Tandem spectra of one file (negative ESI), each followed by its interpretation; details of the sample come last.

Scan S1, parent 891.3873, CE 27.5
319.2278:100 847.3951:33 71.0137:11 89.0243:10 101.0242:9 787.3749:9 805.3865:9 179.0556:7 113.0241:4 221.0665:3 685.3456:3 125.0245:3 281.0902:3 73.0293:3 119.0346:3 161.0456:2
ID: Tentative composition C41H63O21-. (p = 0.81).
Assigned peaks: m/z 71.0137 C3H3O2-; m/z 89.0243 C3H5O3-; m/z 101.0242 C4H5O3-; m/z 179.0556 C6H11O6-; m/z 319.2278 C20H31O3-; m/z 787.3749 C38H59O17-; m/z 805.3865 C38H61O18-

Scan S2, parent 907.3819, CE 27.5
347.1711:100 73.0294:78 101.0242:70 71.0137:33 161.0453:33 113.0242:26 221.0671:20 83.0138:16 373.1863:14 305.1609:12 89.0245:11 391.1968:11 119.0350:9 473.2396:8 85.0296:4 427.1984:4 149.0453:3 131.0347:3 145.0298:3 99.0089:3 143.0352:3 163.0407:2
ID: Likely formula C40H62O20 ([M+HCOO]-, ion C41H63O22-). (p = 0.81).
Assigned peaks: m/z 71.0137 C3H3O2-; m/z 73.0294 C3H5O2-; m/z 83.0138 C4H3O2-; m/z 85.0296 C4H5O2-; m/z 89.0245 C3H5O3-; m/z 101.0242 C4H5O3-; m/z 113.0242 C5H5O3-; m/z 119.0350 C4H7O4-; m/z 161.0453 C6H9O5-; m/z 221.0671 C8H13O7-; m/z 305.1609 C14H25O7-; m/z 347.1711 C16H27O8-; m/z 373.1863 C18H29O8-; m/z 391.1968 C18H31O9-; m/z 473.2396 C23H37O10-

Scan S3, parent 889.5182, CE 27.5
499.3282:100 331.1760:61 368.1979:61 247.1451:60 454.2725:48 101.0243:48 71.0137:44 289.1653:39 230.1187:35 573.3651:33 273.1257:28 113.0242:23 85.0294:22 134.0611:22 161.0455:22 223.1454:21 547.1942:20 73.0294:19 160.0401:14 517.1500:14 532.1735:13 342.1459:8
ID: Fragments with one fitting formula: 113.0242 C5H5O3-, 101.0243 C4H5O3-, 85.0294 C4H5O2-, 73.0294 C3H5O2-, 71.0137 C3H3O2-. Commonly read as 113.0242 (hexuronic acid or hexose fragment), though other structures fit.

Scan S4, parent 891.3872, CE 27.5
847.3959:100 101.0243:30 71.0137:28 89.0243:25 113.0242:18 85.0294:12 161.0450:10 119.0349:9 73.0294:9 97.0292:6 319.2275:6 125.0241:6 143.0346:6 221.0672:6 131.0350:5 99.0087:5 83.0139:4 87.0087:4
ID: Likely formula C41H64O21 ([M-H]-, ion C41H63O21-). (p = 0.87).
Assigned peaks: m/z 71.0137 C3H3O2-; m/z 73.0294 C3H5O2-; m/z 83.0139 C4H3O2-; m/z 85.0294 C4H5O2-; m/z 87.0087 C3H3O3-; m/z 89.0243 C3H5O3-; m/z 97.0292 C5H5O2-; m/z 99.0087 C4H3O3-; m/z 101.0243 C4H5O3-; m/z 113.0242 C5H5O3-; m/z 119.0349 C4H7O4-; m/z 125.0241 C6H5O3-; m/z 131.0350 C5H7O4-; m/z 143.0346 C6H7O4-; m/z 161.0450 C6H9O5-; m/z 221.0672 C8H13O7-; m/z 319.2275 C20H31O3-; m/z 847.3959 C40H63O19-

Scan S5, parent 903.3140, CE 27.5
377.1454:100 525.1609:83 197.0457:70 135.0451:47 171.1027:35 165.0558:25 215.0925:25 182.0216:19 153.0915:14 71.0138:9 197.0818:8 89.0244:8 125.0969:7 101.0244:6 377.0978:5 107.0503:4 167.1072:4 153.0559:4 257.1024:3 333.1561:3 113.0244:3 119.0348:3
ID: Tentative composition C40H55O23-. (p = 0.60).
Assigned peaks: m/z 71.0138 C3H3O2-; m/z 89.0244 C3H5O3-; m/z 101.0244 C4H5O3-; m/z 125.0969 C8H13O-; m/z 135.0451 C8H7O2-; m/z 153.0915 C9H13O2-; m/z 165.0558 C9H9O3-; m/z 171.1027 C9H15O3-; m/z 182.0216 C8H6O5-•; m/z 197.0457 C9H9O5-; m/z 197.0818 C10H13O4-; m/z 215.0925 C10H15O5-; m/z 377.1454 C16H25O10-; m/z 525.1609 C24H29O13-

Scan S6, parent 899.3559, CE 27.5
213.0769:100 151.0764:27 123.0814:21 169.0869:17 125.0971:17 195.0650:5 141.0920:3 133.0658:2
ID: Fragments with one fitting formula: 125.0971 C8H13O-, 123.0814 C8H11O-.

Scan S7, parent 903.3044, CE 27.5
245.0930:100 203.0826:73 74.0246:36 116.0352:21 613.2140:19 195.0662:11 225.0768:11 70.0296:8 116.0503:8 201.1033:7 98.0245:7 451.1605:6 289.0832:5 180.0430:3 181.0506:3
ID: Fragments with one fitting formula: 116.0503 C8H6N-, 116.0352 C4H6NO3-, 98.0245 C4H4NO2-, 74.0246 C2H4NO2-, 70.0296 C3H4NO-. Commonly read as 74.0246 (glycinate), though other structures fit.

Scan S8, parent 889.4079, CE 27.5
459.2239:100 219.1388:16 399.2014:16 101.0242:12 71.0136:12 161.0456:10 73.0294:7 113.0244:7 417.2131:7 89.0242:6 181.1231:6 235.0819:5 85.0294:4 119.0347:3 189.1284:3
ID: Tentative composition C42H65O20-. (p = 0.64).
Assigned peaks: m/z 71.0136 C3H3O2-; m/z 73.0294 C3H5O2-; m/z 89.0242 C3H5O3-; m/z 101.0242 C4H5O3-; m/z 113.0244 C5H5O3-; m/z 161.0456 C6H9O5-; m/z 181.1231 C11H17O2-; m/z 219.1388 C14H19O2-; m/z 235.0819 C9H15O7-; m/z 417.2131 C20H33O9-; m/z 459.2239 C22H35O10-
Possible structures for C41H64O18 [M+HCOO]- (probability): COC1C(O)C(OC2CCC3C(CCC4C3CCC3(C)C(C5=CC(=O)OC5)CCC43O)C2)OC(C)C1OC1OC(COC2OC(CO)C(O)C(O)C2O)C(O)C(O)C1O (0.14); not listed (0.86)

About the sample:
Species named by the depositors: Selaginella moellendorffii
Acquired on: Q Exactive
Data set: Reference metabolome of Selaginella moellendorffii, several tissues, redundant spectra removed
